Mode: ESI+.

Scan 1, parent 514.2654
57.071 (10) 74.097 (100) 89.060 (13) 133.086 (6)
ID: Tentative composition C25H40NO10+. This ion alone may not settle the call. Elutes at 5.4 min.
Peaks:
57.071 C4H9+
74.097 C4H12N+
89.060 C4H9O2+
133.086 C6H13O3+

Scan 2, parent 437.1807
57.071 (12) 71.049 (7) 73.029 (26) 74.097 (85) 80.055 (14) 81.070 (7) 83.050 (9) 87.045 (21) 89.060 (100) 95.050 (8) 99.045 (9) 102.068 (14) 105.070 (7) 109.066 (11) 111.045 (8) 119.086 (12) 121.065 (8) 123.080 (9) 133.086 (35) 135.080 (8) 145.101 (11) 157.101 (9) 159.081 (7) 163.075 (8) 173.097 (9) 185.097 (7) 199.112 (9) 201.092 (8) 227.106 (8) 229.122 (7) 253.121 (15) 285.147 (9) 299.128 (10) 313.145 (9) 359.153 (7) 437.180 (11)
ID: Tentative composition C22H29O9+. Elutes at 5.1 min.
Peaks:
57.071 C4H9+
71.049 C4H7O+
73.029 C3H5O2+
81.070 C6H9+
83.050 C5H7O+
87.045 C4H7O2+
89.060 C4H9O2+
95.050 C6H7O+
99.045 C5H7O2+
105.070 C8H9+
109.066 C7H9O+
111.045 C6H7O2+
119.086 C9H11+
121.065 C8H9O+
123.080 C8H11O+
133.086 C6H13O3+
135.080 C9H11O+
145.101 C11H13+
157.101 C12H13+
159.081 C11H11O+
173.097 C12H13O+
185.097 C13H13O+
199.112 C14H15O+
201.092 C13H13O2+
299.128 C18H19O4+
313.145 C19H21O4+
437.180 C22H29O9+ (precursor)

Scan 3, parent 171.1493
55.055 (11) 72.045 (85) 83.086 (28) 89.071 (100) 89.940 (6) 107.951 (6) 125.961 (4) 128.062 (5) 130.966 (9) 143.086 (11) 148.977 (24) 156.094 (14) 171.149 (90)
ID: [M+H]+ of C9H18N2O; best candidate, uncertain: 3-Cyclohexyl-1,1-dimethylurea, CN(C)C(=O)NC1CCCCC1. Elutes at 5.1 min.
Peaks:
55.055 C4H7+
72.045 C3H6NO+ (C6H13N lost)
83.086 C6H11+ (C3H8N2O lost)
89.071 C3H9N2O+ (C6H10 lost)
171.149 C9H19N2O+ (precursor)
Chance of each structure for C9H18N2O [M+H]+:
3-Cyclohexyl-1,1-dimethylurea, CN(C)C(=O)NC1CCCCC1: 55%
none of these: 45%

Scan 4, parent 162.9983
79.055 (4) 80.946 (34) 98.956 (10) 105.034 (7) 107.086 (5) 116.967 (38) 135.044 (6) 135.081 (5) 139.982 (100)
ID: Reads as inorganic or metal-containing ion. A better scan would help confirm this. Elutes at 5.3 min.

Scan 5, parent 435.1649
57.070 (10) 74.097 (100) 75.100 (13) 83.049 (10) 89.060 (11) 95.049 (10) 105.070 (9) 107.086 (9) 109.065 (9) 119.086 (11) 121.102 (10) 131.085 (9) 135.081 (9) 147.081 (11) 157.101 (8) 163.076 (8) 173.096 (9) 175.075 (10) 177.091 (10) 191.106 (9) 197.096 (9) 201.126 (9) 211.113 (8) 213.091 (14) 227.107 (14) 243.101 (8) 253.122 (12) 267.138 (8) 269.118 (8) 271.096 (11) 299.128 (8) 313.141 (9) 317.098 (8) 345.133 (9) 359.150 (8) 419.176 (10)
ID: Tentative composition C22H27O9+. This ion alone may not settle the call. Elutes at 5.2 min.

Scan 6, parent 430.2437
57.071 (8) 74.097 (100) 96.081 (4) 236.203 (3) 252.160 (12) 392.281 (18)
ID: Candidate ion formulas, none certain: C21H36NO8+ (63% of fragment height). If C21H36NO8+: main product ions: 252.160 C14H22NO3+, 57.071 C4H9+. Elutes at 5.3 min.

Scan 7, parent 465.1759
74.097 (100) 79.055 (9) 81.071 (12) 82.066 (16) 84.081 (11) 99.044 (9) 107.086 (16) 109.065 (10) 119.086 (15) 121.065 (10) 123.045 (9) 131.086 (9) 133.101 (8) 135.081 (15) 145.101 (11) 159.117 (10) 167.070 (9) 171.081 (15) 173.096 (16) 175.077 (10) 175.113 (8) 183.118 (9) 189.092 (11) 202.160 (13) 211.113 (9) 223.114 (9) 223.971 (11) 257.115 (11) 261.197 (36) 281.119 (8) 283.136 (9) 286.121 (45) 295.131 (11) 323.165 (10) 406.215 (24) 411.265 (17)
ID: Small ions: 171.081 C12H11O+, 159.117 C12H15+, 145.101 C11H13+, 135.081 C9H11O+, 131.086 C10H11+, 123.045 C7H7O2+, 121.065 C8H9O+, 119.086 C9H11+, 107.086 C8H11+, 99.044 C5H7O2+, 84.081 C5H10N+, 82.066 C5H8N+, 81.071 C6H9+, 74.097 C4H12N+. Elutes at 5.0 min.

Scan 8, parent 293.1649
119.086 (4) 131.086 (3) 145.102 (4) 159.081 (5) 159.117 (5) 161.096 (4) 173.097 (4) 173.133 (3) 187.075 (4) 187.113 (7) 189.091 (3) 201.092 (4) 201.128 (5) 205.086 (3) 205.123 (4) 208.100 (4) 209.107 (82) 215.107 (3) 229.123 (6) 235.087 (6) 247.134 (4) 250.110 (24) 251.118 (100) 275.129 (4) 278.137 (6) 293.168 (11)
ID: Tentative composition C19H21N2O+. Elutes at 4.9 min.
Peaks:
159.081 C11H11O+
159.117 C12H15+
187.113 C13H15O+
201.128 C14H17O+ (C5H4N2 lost)
209.107 C14H13N2+ (C5H8O lost)
235.087 C15H11N2O+ (C4H10 lost)
250.110 C16H14N2O+•
251.118 C16H15N2O+ (C3H6 lost)
293.168 C19H21N2O+ (precursor)

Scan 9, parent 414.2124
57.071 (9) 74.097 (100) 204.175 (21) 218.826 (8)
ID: Tentative composition C20H32NO8+. A better scan would help confirm this. Elutes at 4.9 min.
Peaks:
57.071 C4H9+
204.175 C14H22N+

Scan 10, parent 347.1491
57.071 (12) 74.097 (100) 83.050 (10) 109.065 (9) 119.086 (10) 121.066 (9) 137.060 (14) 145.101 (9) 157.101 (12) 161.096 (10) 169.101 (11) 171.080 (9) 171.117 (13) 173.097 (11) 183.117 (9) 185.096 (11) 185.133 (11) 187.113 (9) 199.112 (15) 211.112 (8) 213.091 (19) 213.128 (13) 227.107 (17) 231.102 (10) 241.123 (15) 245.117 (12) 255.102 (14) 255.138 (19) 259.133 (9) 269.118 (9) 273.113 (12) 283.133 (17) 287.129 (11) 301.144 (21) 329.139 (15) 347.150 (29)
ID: C19H23O6+; most likely C19H22O6 as [M+H]+. No structure assigned. Elutes at 4.8 min.
Peaks:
57.071 C4H9+
83.050 C5H7O+
109.065 C7H9O+
119.086 C9H11+
121.066 C8H9O+
137.060 C8H9O2+
145.101 C11H13+
157.101 C12H13+
161.096 C11H13O+
169.101 C13H13+
171.080 C12H11O+
171.117 C13H15+
173.097 C12H13O+
183.117 C14H15+
185.096 C13H13O+
185.133 C14H17+
187.113 C13H15O+
199.112 C14H15O+
211.112 C15H15O+
213.091 C14H13O2+
213.128 C15H17O+
227.107 C15H15O2+
231.102 C14H15O3+
241.123 C16H17O2+
245.117 C15H17O3+
255.102 C16H15O3+ (C3H8O3 lost)
259.133 C16H19O3+ (C3H4O3 lost)
269.118 C17H17O3+ (C2H6O3 lost)
273.113 C16H17O4+ (C3H6O2 lost)
283.133 C18H19O3+ (CH2O2 + H2O lost)
287.129 C17H19O4+ (C2H4O2 lost)
301.144 C18H21O4+ (CH2O2 lost)
329.139 C19H21O5+ (H2O lost)
347.150 C19H23O6+ (precursor)

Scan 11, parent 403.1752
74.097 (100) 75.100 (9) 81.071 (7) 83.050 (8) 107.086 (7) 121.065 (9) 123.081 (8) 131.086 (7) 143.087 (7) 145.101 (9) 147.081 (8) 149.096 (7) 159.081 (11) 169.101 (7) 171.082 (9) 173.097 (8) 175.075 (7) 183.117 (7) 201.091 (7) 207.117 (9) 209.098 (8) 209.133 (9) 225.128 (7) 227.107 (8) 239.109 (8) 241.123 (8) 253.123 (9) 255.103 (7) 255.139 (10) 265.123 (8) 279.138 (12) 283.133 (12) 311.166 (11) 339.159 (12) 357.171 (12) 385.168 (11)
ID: C22H27O7+; most likely C22H26O7 as [M+H]+. No structure assigned. Elutes at 5.2 min.

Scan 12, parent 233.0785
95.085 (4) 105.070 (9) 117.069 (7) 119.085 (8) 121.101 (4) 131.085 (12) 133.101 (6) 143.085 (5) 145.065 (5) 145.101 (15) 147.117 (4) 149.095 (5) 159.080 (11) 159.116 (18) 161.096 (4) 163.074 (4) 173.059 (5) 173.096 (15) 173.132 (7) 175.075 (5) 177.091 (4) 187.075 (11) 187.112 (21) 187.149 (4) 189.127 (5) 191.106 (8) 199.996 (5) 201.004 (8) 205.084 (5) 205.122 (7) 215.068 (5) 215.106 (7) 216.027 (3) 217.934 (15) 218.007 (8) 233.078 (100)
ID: Tentative composition C11H14NaO4+. A better scan would help confirm this. Elutes at 4.9 min.

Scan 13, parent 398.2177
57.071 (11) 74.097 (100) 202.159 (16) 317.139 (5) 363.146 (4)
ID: Candidate ion formulas, none certain: C20H32NO7+ (64% of fragment height). If C20H32NO7+: fragment formulas: 317.139 C18H21O5+, 202.159 C14H20N+, 57.071 C4H9+. Elutes at 5.2 min.

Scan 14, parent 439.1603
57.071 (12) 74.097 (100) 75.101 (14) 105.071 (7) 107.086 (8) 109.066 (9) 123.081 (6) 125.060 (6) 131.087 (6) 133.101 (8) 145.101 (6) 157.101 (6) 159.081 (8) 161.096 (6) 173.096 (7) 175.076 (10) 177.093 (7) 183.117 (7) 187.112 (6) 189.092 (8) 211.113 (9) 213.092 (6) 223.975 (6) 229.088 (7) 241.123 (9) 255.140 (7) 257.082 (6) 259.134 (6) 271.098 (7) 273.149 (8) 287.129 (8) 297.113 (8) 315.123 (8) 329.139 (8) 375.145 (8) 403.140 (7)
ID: Tentative composition C21H27O10+. A better scan would help confirm this. Much of the strong signal is not assigned to this ion. Elutes at 4.8 min.

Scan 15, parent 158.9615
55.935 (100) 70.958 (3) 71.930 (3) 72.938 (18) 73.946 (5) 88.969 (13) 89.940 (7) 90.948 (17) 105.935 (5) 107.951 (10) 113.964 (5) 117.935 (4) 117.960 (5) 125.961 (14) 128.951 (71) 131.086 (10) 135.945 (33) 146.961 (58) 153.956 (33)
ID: Reads as inorganic or metal-containing ion. Elutes at 5.3 min.

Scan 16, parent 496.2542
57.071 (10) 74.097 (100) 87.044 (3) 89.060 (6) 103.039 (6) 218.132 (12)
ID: Tentative composition C25H38NO9+. Elutes at 5.0 min.
Peaks:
57.071 C4H9+
74.097 C4H12N+
89.060 C4H9O2+
103.039 C4H7O3+
218.132 C14H18O2+•

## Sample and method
Source given for the study: environmental samples
Mass spectrometer: Q Exactive HF
Preparation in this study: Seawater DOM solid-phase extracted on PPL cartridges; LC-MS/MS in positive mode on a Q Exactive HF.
Material: seawater dissolved organic matter
Method: LC-MS/MS positive mode, Q Exactive HF
Setting: ocean cast 43
Extract: PPL solid-phase extraction
Project: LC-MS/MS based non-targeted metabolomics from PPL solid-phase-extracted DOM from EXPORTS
